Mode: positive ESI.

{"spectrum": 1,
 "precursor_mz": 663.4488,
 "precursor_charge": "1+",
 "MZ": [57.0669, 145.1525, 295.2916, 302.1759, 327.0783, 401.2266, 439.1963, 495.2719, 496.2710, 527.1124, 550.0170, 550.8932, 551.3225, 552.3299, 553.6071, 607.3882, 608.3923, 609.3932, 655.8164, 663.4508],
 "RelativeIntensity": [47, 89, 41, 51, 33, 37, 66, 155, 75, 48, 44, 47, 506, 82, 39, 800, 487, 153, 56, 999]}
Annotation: Likely Tris(2,4-di-tert-butylphenyl)phosphate, CC(C)(C)c1ccc(OP(=O)(Oc2ccc(C(C)(C)C)cc2C(C)(C)C)Oc2ccc(C(C)(C)C)cc2C(C)(C)C)c(C(C)(C)C)c1 (C42H63O4P, [M+H]+). Class: Organic phosphoric acids and derivatives. It comes off at 234 s.
Peaks:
  663.4508 precursor
  607.3882 C38H56O4P+ loss of C4H8
  551.3225 C34H48O4P+
  401.2266 C24H34O3P+
Possible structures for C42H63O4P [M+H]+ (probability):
  0.86 Tris(2,4-di-tert-butylphenyl)phosphate, CC(C)(C)c1ccc(OP(=O)(Oc2ccc(C(C)(C)C)cc2C(C)(C)C)Oc2ccc(C(C)(C)C)cc2C(C)(C)C)c(C(C)(C)C)c1
  0.14 other

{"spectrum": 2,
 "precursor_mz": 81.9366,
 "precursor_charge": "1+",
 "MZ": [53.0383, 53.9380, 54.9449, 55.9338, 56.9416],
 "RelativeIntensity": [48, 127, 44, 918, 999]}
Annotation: Reads as inorganic or metal-containing ion. It comes off at 245 s.

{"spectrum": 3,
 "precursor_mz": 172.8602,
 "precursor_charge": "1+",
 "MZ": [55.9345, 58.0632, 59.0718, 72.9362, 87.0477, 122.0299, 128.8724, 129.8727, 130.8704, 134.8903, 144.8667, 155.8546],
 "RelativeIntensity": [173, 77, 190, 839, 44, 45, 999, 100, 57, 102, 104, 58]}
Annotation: Reads as inorganic or metal-containing ion. It comes off at 248 s.

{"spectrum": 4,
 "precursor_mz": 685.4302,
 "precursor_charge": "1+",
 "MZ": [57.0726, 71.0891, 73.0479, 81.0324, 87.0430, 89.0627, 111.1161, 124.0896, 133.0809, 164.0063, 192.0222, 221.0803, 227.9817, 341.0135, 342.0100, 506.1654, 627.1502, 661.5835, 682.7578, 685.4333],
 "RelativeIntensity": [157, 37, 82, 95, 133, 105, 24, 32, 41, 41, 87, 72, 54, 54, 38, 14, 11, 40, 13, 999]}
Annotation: Tentative composition C42H63NaO4P+. This ion alone may not settle the call. It comes off at 239 s.

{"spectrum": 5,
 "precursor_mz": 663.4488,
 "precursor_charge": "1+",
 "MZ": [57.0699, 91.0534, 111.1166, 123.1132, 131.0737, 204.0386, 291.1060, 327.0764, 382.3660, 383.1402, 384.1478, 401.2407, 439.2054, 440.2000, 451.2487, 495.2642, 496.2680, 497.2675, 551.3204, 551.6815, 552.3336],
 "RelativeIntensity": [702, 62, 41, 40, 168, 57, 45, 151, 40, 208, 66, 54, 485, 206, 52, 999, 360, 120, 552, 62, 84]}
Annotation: Likely Tris(2,4-di-tert-butylphenyl)phosphate, CC(C)(C)c1ccc(OP(=O)(Oc2ccc(C(C)(C)C)cc2C(C)(C)C)Oc2ccc(C(C)(C)C)cc2C(C)(C)C)c(C(C)(C)C)c1 (C42H63O4P, [M+H]+). Class: Organic phosphoric acids and derivatives. It comes off at 238 s.
Peaks:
  495.2642 C30H40O4P+
  439.2054 C26H32O4P+
  383.1402 C22H24O4P+
  111.1166 C8H15+
  91.0534 C7H7+
  57.0699 C4H9+ (piece *C(C)(C)C)
Possible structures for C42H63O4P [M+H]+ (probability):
  0.79 Tris(2,4-di-tert-butylphenyl)phosphate, CC(C)(C)c1ccc(OP(=O)(Oc2ccc(C(C)(C)C)cc2C(C)(C)C)Oc2ccc(C(C)(C)C)cc2C(C)(C)C)c(C(C)(C)C)c1
  0.21 other

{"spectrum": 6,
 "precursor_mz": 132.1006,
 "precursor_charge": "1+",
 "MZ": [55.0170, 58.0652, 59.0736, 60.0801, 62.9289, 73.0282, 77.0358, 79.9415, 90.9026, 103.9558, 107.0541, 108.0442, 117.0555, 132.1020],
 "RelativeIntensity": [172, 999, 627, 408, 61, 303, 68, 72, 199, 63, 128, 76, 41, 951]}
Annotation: [M+H]+ of C6H13NO2; probably Beta-alanine betaine, C[N+](C)(C)CCC(=O)[O-] or a near isomer. Class: Organonitrogen compounds. This scan alone may not settle the call. It comes off at 244 s.
Peaks:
  132.1020 precursor
  73.0282 C3H5O2+ loss of C3H9N
  60.0801 C3H10N+ protonated trimethylamine
  58.0652 C3H8N+ dimethyliminium
  55.0170 C3H3O+ loss of C3H11NO
Possible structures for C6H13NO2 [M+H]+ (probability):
  0.72 Beta-alanine betaine, C[N+](C)(C)CCC(=O)[O-]
  0.28 other

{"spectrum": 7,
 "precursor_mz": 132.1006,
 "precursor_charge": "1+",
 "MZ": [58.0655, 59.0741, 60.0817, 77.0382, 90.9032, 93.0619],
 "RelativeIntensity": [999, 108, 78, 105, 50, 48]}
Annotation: The ion is C6H14NO2+. This scan alone may not settle the call. It comes off at 244 s.
Peaks:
  60.0817 C3H10N+ loss of C3H4O2
  58.0655 C3H8N+ loss of C3H6O2
Possible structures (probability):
  0.30 Alanine betaine, CC(C(=O)[O-])[N+](C)(C)C as [M+H]+
  0.06 (2-methoxy-2-oxoethyl)-trimethylazanium, COC(=O)C[N+](C)(C)C as [M]+
  0.04 Beta-alanine betaine, C[N+](C)(C)CCC(=O)[O-] as [M+H]+
  0.03 (3-hydroxy-2-oxopropyl)-trimethylazanium, C[N+](C)(C)CC(=O)CO as [M]+
  0.57 other

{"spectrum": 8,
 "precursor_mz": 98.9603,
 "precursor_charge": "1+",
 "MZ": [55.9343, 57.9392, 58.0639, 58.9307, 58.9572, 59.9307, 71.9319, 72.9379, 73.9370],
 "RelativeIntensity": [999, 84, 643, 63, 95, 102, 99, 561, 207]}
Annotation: Reads as inorganic or metal-containing ion. This scan alone may not settle the call. It comes off at 244 s.

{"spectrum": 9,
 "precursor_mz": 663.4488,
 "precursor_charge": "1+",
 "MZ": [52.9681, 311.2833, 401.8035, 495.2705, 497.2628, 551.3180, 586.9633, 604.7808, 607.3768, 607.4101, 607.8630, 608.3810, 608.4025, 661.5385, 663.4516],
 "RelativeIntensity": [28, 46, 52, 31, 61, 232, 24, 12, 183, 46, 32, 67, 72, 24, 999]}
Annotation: The ion is C42H64O4P+. This scan alone may not settle the call. It comes off at 234 s.

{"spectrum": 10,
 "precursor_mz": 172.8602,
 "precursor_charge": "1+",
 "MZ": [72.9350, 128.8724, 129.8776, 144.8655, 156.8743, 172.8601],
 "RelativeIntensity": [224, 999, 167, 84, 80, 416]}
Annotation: Reads as inorganic or metal-containing ion. It comes off at 248 s.

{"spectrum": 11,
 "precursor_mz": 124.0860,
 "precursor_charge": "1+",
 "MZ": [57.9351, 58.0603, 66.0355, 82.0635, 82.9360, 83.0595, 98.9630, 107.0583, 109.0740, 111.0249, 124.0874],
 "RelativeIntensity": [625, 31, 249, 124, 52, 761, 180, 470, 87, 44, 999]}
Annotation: Tentative composition C6H10N3+. It comes off at 242 s.

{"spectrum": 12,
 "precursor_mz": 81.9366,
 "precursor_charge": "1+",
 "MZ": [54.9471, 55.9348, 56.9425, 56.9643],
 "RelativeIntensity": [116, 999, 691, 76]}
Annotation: Reads as inorganic or metal-containing ion. It comes off at 247 s.

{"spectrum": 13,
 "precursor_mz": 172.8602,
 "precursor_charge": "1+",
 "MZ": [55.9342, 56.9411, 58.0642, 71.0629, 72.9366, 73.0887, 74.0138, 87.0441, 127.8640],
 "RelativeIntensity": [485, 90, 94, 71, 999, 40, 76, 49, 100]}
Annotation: Reads as inorganic or metal-containing ion. It comes off at 250 s.

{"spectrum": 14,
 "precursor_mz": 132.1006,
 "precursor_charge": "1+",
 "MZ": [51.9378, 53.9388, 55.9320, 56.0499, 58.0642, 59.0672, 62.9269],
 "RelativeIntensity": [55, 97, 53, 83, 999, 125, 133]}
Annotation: The ion is C6H14NO2+. Class: Carboxylic acids and derivatives. This scan alone may not settle the call. It comes off at 246 s.
Peaks:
  58.0642 C3H8N+ loss of C3H6O2
  56.0499 C3H6N+ loss of C3H8O2

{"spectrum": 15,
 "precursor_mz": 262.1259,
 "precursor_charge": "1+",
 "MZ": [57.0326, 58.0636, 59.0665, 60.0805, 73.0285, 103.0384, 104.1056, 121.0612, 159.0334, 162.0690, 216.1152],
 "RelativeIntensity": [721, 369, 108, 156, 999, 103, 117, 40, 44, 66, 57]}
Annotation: Tentative composition C11H20NO6+. It comes off at 241 s.
Peaks:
  104.1056 C5H14NO+
  103.0384 C4H7O3+
  73.0285 C3H5O2+
  60.0805 C3H10N+
  58.0636 C3H8N+
  57.0326 C3H5O+

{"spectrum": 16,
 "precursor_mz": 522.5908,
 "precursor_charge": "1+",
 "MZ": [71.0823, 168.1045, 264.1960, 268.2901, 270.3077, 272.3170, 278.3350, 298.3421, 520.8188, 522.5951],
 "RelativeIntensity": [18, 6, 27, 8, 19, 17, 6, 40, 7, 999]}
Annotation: Tentative composition C36H76N+. This scan alone may not settle the call. It comes off at 232 s.

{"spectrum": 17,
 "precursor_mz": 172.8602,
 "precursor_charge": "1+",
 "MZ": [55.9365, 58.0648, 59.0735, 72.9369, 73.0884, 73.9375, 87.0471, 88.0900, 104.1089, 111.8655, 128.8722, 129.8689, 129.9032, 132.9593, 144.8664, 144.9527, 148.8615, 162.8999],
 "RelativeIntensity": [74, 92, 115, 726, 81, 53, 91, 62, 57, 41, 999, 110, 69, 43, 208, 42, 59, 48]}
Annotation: Reads as inorganic or metal-containing ion. It comes off at 249 s.

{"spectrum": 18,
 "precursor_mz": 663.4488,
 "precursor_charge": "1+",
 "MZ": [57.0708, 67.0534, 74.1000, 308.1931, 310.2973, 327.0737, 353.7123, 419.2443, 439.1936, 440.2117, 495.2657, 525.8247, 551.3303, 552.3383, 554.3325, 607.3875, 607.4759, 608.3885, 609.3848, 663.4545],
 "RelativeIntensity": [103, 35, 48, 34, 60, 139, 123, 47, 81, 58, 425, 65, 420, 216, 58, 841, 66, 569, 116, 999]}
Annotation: Likely Tris(2,4-di-tert-butylphenyl)phosphate, CC(C)(C)c1ccc(OP(=O)(Oc2ccc(C(C)(C)C)cc2C(C)(C)C)Oc2ccc(C(C)(C)C)cc2C(C)(C)C)c(C(C)(C)C)c1 (C42H63O4P, [M+H]+). Class: Organic phosphoric acids and derivatives. It comes off at 238 s.
Peaks:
  663.4545 precursor
  607.3875 C38H56O4P+ loss of C4H8
  551.3303 C34H48O4P+
  495.2657 C30H40O4P+
  327.0737 C18H16O4P+
  67.0534 C5H7+
  57.0708 C4H9+ (piece *C(C)(C)C)
Possible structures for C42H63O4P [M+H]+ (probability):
  0.84 Tris(2,4-di-tert-butylphenyl)phosphate, CC(C)(C)c1ccc(OP(=O)(Oc2ccc(C(C)(C)C)cc2C(C)(C)C)Oc2ccc(C(C)(C)C)cc2C(C)(C)C)c(C(C)(C)C)c1
  0.16 other

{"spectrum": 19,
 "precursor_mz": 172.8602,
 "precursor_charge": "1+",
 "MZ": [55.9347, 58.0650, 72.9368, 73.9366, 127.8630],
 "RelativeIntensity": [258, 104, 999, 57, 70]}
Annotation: Reads as inorganic or metal-containing ion. It comes off at 248 s.

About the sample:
Organism: Antarctic bacteria
Acquired on: Agilent QTOF
Treatment: sodium nitroprusside (SNP)
Data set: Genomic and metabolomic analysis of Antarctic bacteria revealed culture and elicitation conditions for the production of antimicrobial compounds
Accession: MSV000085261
